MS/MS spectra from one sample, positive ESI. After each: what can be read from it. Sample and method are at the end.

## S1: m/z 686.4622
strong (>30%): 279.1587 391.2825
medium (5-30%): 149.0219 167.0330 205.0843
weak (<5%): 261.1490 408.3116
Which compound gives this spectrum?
Best ion formula, uncertain: C40H64NO8+. Another ion of the same compound would help confirm this. RT = 508 s.
Annotated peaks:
- 149.0219 = C8H5O3+
- 167.0330 = C8H7O4+
- 205.0843 = C12H13O3+
- 279.1587 = C16H23O4+
- 391.2825 = C24H39O4+

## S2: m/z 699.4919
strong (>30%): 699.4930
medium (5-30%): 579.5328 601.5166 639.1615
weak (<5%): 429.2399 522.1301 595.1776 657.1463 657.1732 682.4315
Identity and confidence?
C37H73NaO8P+; most likely C37H73O8P as [M+Na]+. No structure assigned. RT = 503 s.
Annotated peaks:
- 579.5328 = C35H72NaO4+
- 601.5166 = C37H70NaO4+ loss of H3PO4
- 699.4930 = C37H73NaO8P+ precursor

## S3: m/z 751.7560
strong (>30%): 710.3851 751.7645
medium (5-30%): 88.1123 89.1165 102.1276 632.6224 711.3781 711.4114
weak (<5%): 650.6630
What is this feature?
By mass alone: 102.1276 C6H16N+, 88.1123 C5H14N+. Formula: undetermined. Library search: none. RT = 541 s

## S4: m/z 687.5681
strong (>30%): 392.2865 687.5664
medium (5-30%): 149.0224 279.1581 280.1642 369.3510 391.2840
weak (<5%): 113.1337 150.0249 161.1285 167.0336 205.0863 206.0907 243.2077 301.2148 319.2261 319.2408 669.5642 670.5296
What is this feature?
Best ion formula, uncertain: C47H75O3+. This scan alone may not settle the call. RT = 529 s

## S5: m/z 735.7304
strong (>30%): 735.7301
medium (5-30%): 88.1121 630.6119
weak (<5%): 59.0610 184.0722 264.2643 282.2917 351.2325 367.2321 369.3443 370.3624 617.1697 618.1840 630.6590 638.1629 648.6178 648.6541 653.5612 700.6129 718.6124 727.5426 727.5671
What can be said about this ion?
By mass alone: 88.1121 C5H14N+, 59.0610 C2H7N2+. Formula: undetermined. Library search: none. RT = 516 s

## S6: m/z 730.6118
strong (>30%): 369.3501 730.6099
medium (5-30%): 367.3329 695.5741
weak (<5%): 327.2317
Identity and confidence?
Probably CE 22:6;O, C49H76O3, as [M+NH4]+. RT = 554 s.
Annotated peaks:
- 327.2317 = C22H31O2+
- 367.3329 = C27H43+
- 369.3501 = C27H45+
- 695.5741 = C49H75O2+ loss of H2O + NH3
- 730.6099 = C49H80NO3+ precursor

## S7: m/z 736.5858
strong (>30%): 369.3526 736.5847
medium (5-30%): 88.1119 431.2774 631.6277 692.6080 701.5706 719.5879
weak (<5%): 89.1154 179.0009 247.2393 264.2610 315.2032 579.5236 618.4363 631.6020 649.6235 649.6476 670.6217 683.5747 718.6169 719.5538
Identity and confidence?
Best ion formula, uncertain: C47H78NO5+. RT = 513 s.
Annotated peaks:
- 369.3526 = C27H45+
- 431.2774 = C26H39O5+
- 719.5538 = C47H75O5+ loss of NH3
- 736.5847 = C47H78NO5+ precursor

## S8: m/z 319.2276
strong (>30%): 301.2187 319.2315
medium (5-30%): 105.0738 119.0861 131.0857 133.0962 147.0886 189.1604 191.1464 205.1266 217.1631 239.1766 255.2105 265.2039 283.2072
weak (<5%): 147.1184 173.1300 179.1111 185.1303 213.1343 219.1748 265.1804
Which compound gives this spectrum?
Mass differences fit H2O to 301.2187, 2 H2O to 283.2072, CH2O2 + H2O to 255.2105. By mass alone: 131.0857 C10H11+, 119.0861 C9H11+. Formula: undetermined. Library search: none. RT = 517 s

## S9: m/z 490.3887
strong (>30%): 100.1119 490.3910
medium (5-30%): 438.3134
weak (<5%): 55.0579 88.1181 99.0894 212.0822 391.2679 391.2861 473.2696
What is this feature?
Ion formula C30H52NO4+; adduct and structure open. Class: Steroids and steroid derivatives. This scan alone may not settle the call. RT = 496 s.
Annotated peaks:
- 100.1119 = C6H14N+
- 490.3910 = C30H52NO4+ precursor

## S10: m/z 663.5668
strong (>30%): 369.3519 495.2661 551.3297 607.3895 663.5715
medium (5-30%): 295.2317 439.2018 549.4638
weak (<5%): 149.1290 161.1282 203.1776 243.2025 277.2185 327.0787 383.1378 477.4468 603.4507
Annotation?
C45H75O3+; most likely C45H74O3 as [M+H]+. No structure assigned. RT = 517 s

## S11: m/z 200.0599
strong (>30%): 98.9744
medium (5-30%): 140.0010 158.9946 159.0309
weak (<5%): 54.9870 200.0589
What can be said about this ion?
Reads as calcium adduct ion (CaC7H14NO3+). RT = 491 s

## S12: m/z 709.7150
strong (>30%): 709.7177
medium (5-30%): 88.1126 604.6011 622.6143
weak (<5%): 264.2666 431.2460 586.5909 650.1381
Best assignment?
By mass alone: 88.1126 C5H14N+. Candidate ion formulas, none certain: C45H93N2O3+ 0.14. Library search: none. RT = 513 s

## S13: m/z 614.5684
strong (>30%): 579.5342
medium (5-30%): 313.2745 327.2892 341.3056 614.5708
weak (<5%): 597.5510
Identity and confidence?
C37H76NO5+; most likely C37H72O5 as [M+NH4]+. No structure assigned. RT = 509 s.
Annotated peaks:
- 313.2745 = C19H37O3+
- 327.2892 = C20H39O3+
- 341.3056 = C21H41O3+
- 579.5342 = C37H71O4+ loss of H2O + NH3
- 614.5708 = C37H76NO5+ precursor

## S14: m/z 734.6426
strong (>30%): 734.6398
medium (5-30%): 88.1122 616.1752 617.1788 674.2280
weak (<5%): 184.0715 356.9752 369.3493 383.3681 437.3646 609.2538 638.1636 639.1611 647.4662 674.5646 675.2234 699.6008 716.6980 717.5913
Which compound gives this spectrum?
Best ion formula, uncertain: C49H84NO3+. This scan alone may not settle the call. RT = 544 s

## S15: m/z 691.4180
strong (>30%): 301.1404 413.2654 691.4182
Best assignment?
Ion formula C40H60NaO8+; adduct and structure open. This scan alone may not settle the call. RT = 502 s.
Annotated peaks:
- 301.1404 = C16H22NaO4+
- 691.4182 = C40H60NaO8+ precursor

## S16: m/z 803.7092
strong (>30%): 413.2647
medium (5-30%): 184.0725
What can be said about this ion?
Best ion formula, uncertain: C46H95N2O8+. Another ion of the same compound would help confirm this. RT = 492 s

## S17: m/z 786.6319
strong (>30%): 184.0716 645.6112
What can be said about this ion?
Best ion formula, uncertain: C45H89NO7P+. This scan alone may not settle the call. RT = 508 s.
Annotated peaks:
- 184.0716 = C5H15NO4P+

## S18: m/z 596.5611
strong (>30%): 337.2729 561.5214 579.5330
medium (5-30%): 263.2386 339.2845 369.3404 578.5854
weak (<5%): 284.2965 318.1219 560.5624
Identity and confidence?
Best ion formula, uncertain: C37H74NO4+. RT = 492 s.
Annotated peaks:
- 263.2386 = C18H31O+
- 561.5214 = C37H69O3+ loss of H2O + NH3
- 579.5330 = C37H71O4+ loss of NH3

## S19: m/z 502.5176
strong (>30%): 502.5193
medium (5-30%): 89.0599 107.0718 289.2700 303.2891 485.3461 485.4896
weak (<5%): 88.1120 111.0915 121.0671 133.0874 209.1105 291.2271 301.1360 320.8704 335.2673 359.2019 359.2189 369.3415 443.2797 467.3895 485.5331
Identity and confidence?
Mass differences fit NH3 to 485.4896. By mass alone: 111.0915 C6H11N2+, 89.0599 C4H9O2+, 88.1120 C5H14N+. Possible markers: 89.0599 (polyethylene glycol unit). Formula: undetermined. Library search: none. RT = 505 s

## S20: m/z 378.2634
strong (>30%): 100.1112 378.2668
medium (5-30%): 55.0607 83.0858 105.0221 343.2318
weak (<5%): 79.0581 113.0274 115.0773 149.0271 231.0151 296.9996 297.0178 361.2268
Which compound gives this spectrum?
C22H36NO4+; most likely C22H35NO4 as [M+H]+. No structure assigned. This scan alone may not settle the call. RT = 494 s.
Possible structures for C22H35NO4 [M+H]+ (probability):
- CCCCCCCCOC(=O)c1ccccc1C(=O)OCCN(CC)CC, p=0.11
- not listed, p=0.89
Annotated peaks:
- 83.0858 = C6H11+
- 100.1112 = C6H14N+
- 378.2668 = C22H36NO4+ precursor

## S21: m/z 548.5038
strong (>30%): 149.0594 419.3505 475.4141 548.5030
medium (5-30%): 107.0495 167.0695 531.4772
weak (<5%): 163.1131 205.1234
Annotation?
Likely Irganox 1076, CCCCCCCCCCCCCCCCCCOC(=O)CCc1cc(C(C)(C)C)c(O)c(C(C)(C)C)c1 or a close isomer (C35H62O3, [M+NH4]+). RT = 494 s.
Possible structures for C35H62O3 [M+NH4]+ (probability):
- Irganox 1076, CCCCCCCCCCCCCCCCCCOC(=O)CCc1cc(C(C)(C)C)c(O)c(C(C)(C)C)c1, p=0.77
- octadecyl 3-(2,3-ditert-butyl-4-hydroxyphenyl)propanoate, CCCCCCCCCCCCCCCCCCOC(=O)CCc1ccc(O)c(C(C)(C)C)c1C(C)(C)C, p=0.03
- not listed, p=0.20
Annotated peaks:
- 107.0495 = C7H7O+
- 149.0594 = C9H9O2+
- 167.0695 = C9H11O3+
- 419.3505 = C27H47O3+
- 475.4141 = C31H55O3+ loss of C4H11N
- 531.4772 = C35H63O3+ loss of NH3
- 548.5030 = C35H66NO3+ precursor

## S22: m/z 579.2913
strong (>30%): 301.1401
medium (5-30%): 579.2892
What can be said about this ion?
Best ion formula, uncertain: C32H44NaO8+. This scan alone may not settle the call. RT = 508 s.
Annotated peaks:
- 301.1401 = C16H22NaO4+
- 579.2892 = C32H44NaO8+ precursor

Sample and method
Source: Mus musculus
Time: 16 weeks of age
Material: plasma
Treatment: high-fat diet plus streptozotocin
Strain: C57BL/6
Dataset: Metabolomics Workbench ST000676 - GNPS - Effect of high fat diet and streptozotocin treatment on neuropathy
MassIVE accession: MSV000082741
